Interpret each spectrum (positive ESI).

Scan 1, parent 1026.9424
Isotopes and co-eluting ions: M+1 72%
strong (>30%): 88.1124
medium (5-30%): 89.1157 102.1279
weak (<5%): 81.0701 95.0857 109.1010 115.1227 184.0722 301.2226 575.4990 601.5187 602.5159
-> Fragments with one fitting formula: 102.1279 C6H16N+, 88.1124 C5H14N+. RT = 17.2 min CE 25.

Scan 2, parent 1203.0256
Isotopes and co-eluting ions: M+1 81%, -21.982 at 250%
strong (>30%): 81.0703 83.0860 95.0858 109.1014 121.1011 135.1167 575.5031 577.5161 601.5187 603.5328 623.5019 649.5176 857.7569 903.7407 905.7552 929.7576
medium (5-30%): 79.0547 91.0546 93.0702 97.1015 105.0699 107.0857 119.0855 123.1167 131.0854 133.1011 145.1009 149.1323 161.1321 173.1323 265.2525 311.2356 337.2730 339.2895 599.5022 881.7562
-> Tentative composition C75H137NNaO8+. Another ion of the same compound would help confirm this. (p = 0.61). RT = 17.2 min CE 25.
Fragment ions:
  m/z 79.0547 C6H7+
  m/z 81.0703 C6H9+
  m/z 83.0860 C6H11+
  m/z 91.0546 C7H7+
  m/z 93.0702 C7H9+
  m/z 95.0858 C7H11+
  m/z 97.1015 C7H13+
  m/z 105.0699 C8H9+
  m/z 107.0857 C8H11+
  m/z 109.1014 C8H13+
  m/z 119.0855 C9H11+
  m/z 121.1011 C9H13+
  m/z 123.1167 C9H15+
  m/z 131.0854 C10H11+
  m/z 133.1011 C10H13+
  m/z 135.1167 C10H15+
  m/z 145.1009 C11H13+
  m/z 149.1323 C11H17+
  m/z 161.1321 C12H17+
  m/z 173.1323 C13H17+
  m/z 265.2525 C18H33O+
  m/z 311.2356 C20H32NaO+
  m/z 339.2895 C21H39O3+
  m/z 881.7562 C55H102NaO6+
  m/z 903.7407 C57H100NaO6+
  m/z 905.7552 C57H102NaO6+
  m/z 929.7576 C59H102NaO6+

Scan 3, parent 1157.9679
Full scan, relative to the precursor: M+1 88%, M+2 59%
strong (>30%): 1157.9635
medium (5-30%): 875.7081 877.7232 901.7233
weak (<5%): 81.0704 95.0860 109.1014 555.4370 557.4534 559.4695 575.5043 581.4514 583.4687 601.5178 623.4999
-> Fragments with one fitting formula: 109.1014 C8H13+, 95.0860 C7H11+, 81.0704 C6H9+. RT = 17.3 min CE 25.

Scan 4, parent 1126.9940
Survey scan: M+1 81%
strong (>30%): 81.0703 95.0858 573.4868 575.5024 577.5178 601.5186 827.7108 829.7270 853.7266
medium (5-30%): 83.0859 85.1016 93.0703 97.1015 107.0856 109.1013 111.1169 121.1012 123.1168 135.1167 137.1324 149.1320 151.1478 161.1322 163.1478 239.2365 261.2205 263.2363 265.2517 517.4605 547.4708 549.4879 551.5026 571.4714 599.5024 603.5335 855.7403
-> Fragments with one fitting formula: 163.1478 C12H19+, 161.1322 C12H17+, 151.1478 C11H19+, 149.1320 C11H17+, 137.1324 C10H17+, 135.1167 C10H15+, 123.1168 C9H15+, 121.1012 C9H13+, 111.1169 C8H15+, 109.1013 C8H13+, 107.0856 C8H11+, 97.1015 C7H13+, 95.0858 C7H11+, 93.0703 C7H9+, 85.1016 C6H13+, 83.0859 C6H11+, 81.0703 C6H9+. RT = 17.2 min CE 25.

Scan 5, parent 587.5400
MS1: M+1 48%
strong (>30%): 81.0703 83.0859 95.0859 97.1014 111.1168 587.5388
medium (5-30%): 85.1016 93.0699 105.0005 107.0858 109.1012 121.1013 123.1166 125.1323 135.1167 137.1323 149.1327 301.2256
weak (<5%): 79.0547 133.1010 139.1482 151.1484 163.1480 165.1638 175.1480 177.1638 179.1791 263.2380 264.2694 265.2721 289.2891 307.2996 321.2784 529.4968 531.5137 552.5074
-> Candidate ion formulas, none certain: C39H71O3+ (score 0.71, explains 91%). Top candidate: [M+H]+ of C39H70O3. If C39H71O3+: peaks explained: 531.5137 C36H67O2+, 307.2996 C21H39O+, 263.2380 C18H31O+, 151.1484 C11H19+, 149.1327 C11H17+, 137.1323 C10H17+, 135.1167 C10H15+, 125.1323 C9H17+, 123.1166 C9H15+, 121.1013 C9H13+, 111.1168 C8H15+, 109.1012 C8H13+, 107.0858 C8H11+, 97.1014 C7H13+, 95.0859 C7H11+, 93.0699 C7H9+, 85.1016 C6H13+, 83.0859 C6H11+, 81.0703 C6H9+. RT = 17.0 min CE 25.

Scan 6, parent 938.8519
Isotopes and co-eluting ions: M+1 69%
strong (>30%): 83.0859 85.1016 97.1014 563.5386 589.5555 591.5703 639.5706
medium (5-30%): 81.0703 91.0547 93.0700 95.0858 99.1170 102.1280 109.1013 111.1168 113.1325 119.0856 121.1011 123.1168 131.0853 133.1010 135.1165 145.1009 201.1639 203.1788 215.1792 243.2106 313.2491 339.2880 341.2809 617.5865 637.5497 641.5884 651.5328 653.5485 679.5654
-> Tentative composition C61H112NO5+. (p = 0.89). RT = 17.2 min CE 25.
Fragment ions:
  m/z 81.0703 C6H9+
  m/z 83.0859 C6H11+
  m/z 85.1016 C6H13+
  m/z 91.0547 C7H7+
  m/z 93.0700 C7H9+
  m/z 95.0858 C7H11+
  m/z 97.1014 C7H13+
  m/z 99.1170 C7H15+
  m/z 109.1013 C8H13+
  m/z 111.1168 C8H15+
  m/z 113.1325 C8H17+
  m/z 119.0856 C9H11+
  m/z 121.1011 C9H13+
  m/z 123.1168 C9H15+
  m/z 131.0853 C10H11+
  m/z 133.1010 C10H13+
  m/z 135.1165 C10H15+
  m/z 145.1009 C11H13+
  m/z 201.1639 C15H21+
  m/z 215.1792 C16H23+
  m/z 243.2106 C18H27+
  m/z 563.5386 C37H71O3+
  m/z 589.5555 C39H73O3+
  m/z 591.5703 C39H75O3+
  m/z 617.5865 C41H77O3+
  m/z 639.5706 C43H75O3+
  m/z 641.5884 C43H77O3+
  m/z 653.5485 C43H73O4+

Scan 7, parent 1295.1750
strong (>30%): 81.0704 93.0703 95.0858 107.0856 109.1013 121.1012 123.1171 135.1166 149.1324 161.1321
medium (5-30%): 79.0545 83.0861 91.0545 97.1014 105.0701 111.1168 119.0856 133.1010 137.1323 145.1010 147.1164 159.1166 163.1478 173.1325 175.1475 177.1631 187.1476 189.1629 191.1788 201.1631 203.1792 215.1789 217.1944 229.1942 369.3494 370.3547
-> Fragments with one fitting formula: 173.1325 C13H17+, 163.1478 C12H19+, 161.1321 C12H17+, 159.1166 C12H15+, 149.1324 C11H17+, 147.1164 C11H15+, 145.1010 C11H13+, 137.1323 C10H17+, 135.1166 C10H15+, 133.1010 C10H13+, 123.1171 C9H15+, 121.1012 C9H13+, 119.0856 C9H11+, 111.1168 C8H15+, 109.1013 C8H13+, 107.0856 C8H11+, 105.0701 C8H9+, 97.1014 C7H13+, 95.0858 C7H11+, 93.0703 C7H9+, 91.0545 C7H7+, 83.0861 C6H11+, 81.0704 C6H9+, 79.0545 C6H7+. RT = 17.3 min CE 25.

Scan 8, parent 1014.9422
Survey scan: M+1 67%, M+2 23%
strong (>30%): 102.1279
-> The ion is C65H124NO6+. Likely class: Glycerolipids. (p = 0.91). RT = 17.1 min CE 25.

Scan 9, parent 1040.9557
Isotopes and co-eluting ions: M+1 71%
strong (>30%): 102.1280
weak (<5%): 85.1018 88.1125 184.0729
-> Tentative composition C67H126NO6+. (p = 0.60). RT = 17.2 min CE 25.

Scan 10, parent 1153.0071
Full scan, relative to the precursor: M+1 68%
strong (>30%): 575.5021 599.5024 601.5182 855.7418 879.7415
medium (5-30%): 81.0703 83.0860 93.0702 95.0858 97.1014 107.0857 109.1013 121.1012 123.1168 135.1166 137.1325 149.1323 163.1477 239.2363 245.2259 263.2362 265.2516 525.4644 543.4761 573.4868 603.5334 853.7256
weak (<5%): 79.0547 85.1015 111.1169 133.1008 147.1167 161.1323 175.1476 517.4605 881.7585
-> Tentative composition C73H134NO8+. (p = 0.67). RT = 17.2 min CE 25.
Fragment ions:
  m/z 81.0703 C6H9+
  m/z 83.0860 C6H11+
  m/z 93.0702 C7H9+
  m/z 95.0858 C7H11+
  m/z 97.1014 C7H13+
  m/z 107.0857 C8H11+
  m/z 109.1013 C8H13+
  m/z 121.1012 C9H13+
  m/z 123.1168 C9H15+
  m/z 133.1008 C10H13+
  m/z 135.1166 C10H15+
  m/z 137.1325 C10H17+
  m/z 149.1323 C11H17+
  m/z 161.1323 C12H17+
  m/z 163.1477 C12H19+
  m/z 175.1476 C13H19+
  m/z 239.2363 C16H31O+
  m/z 245.2259 C18H29+
  m/z 263.2362 C18H31O+
  m/z 853.7256 C55H97O6+
  m/z 855.7418 C55H99O6+
  m/z 879.7415 C57H99O6+
  m/z 881.7585 C57H101O6+

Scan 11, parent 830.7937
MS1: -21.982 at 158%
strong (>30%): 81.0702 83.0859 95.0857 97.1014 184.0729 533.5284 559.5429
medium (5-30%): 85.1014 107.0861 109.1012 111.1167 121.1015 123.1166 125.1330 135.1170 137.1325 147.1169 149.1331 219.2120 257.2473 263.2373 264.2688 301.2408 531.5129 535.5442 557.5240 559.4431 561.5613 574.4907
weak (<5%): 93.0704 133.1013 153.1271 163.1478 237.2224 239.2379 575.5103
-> Fragments with one fitting formula: 149.1331 C11H17+, 147.1169 C11H15+, 137.1325 C10H17+, 135.1170 C10H15+, 125.1330 C9H17+, 123.1166 C9H15+, 121.1015 C9H13+, 111.1167 C8H15+, 109.1012 C8H13+, 107.0861 C8H11+, 97.1014 C7H13+, 95.0857 C7H11+, 85.1014 C6H13+, 83.0859 C6H11+, 81.0702 C6H9+. RT = 17.3 min CE 25.

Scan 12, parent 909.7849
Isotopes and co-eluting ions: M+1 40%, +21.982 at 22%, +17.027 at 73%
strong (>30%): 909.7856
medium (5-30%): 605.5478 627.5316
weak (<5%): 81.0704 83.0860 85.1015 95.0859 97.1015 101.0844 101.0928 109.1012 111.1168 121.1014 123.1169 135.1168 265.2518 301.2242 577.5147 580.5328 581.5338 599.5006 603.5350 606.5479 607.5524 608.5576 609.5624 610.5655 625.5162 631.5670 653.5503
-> C57H106NaO6+; most likely C57H106O6 as [M+Na]+. No structure assigned. (p = 0.89). RT = 17.1 min CE 25.
Fragment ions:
  m/z 81.0704 C6H9+
  m/z 83.0860 C6H11+
  m/z 85.1015 C6H13+
  m/z 95.0859 C7H11+
  m/z 97.1015 C7H13+
  m/z 109.1012 C8H13+
  m/z 111.1168 C8H15+
  m/z 121.1014 C9H13+
  m/z 123.1169 C9H15+
  m/z 135.1168 C10H15+
  m/z 599.5006 C37H68NaO4+
  m/z 605.5478 C37H74NaO4+
  m/z 609.5624 C42H73O2+
  m/z 625.5162 C39H70NaO4+
  m/z 627.5316 C39H72NaO4+
  m/z 653.5503 C41H74NaO4+
  m/z 909.7856 C57H106NaO6+ precursor

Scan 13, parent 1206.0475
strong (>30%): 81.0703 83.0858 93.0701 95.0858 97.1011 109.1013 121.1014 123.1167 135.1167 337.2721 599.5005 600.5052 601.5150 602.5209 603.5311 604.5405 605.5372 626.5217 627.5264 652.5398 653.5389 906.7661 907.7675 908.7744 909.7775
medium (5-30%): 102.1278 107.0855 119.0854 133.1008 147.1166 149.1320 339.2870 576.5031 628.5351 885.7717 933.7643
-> Fragments with one fitting formula: 149.1320 C11H17+, 147.1166 C11H15+, 135.1167 C10H15+, 133.1008 C10H13+, 123.1167 C9H15+, 121.1014 C9H13+, 119.0854 C9H11+, 109.1013 C8H13+, 107.0855 C8H11+, 102.1278 C6H16N+, 97.1011 C7H13+, 95.0858 C7H11+, 93.0701 C7H9+, 83.0858 C6H11+, 81.0703 C6H9+. RT = 17.3 min CE 25.

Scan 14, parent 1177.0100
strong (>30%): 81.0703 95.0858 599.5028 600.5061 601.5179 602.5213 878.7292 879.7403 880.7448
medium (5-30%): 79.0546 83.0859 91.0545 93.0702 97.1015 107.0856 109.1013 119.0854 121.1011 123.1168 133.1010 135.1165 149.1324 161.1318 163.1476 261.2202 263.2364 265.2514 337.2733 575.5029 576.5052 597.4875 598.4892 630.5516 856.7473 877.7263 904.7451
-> Fragments with one fitting formula: 149.1324 C11H17+, 135.1165 C10H15+, 133.1010 C10H13+, 123.1168 C9H15+, 121.1011 C9H13+, 119.0854 C9H11+, 109.1013 C8H13+, 107.0856 C8H11+, 97.1015 C7H13+, 95.0858 C7H11+, 93.0702 C7H9+, 91.0545 C7H7+, 83.0859 C6H11+, 81.0703 C6H9+, 79.0546 C6H7+. RT = 17.1 min CE 25.

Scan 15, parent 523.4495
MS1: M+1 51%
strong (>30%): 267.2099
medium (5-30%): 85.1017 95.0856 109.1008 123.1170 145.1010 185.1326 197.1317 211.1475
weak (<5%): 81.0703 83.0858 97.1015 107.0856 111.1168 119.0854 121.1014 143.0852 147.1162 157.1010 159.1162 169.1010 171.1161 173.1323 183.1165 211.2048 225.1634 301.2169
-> The ion is C36H59O2+. RT = 17.1 min CE 25.

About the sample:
Organism or sample type: Mus musculus
Instrument: Thermo Q Exactive Plus Orbitrap
Method: positive mode, reversed phase C18
Treatment: 24 h fasting, no NAC
Genotype: wild type
Material: liver
Run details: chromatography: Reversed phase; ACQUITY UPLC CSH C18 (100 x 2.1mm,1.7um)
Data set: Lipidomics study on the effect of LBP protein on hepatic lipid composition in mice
